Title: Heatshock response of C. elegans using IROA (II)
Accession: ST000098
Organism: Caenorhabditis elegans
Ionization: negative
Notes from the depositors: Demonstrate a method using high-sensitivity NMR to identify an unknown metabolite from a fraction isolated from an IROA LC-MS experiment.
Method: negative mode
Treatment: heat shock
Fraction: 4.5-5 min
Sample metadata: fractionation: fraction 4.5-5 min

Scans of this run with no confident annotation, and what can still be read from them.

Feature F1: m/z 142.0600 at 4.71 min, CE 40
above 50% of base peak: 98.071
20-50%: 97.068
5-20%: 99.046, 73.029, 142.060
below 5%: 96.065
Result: Mass differences fit CO2 to 98.071.

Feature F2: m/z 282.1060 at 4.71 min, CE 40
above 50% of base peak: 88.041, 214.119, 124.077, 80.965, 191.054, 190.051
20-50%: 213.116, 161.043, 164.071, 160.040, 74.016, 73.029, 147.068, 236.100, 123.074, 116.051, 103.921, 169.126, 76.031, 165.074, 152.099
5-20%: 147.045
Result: Mass differences fit CH2O2 to 236.100.

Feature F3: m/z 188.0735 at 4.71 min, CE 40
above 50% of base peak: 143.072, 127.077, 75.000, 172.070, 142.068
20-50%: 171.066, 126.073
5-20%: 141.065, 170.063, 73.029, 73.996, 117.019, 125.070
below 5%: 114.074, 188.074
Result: Mass differences fit H2O to 170.063, CH2O2 to 142.068.
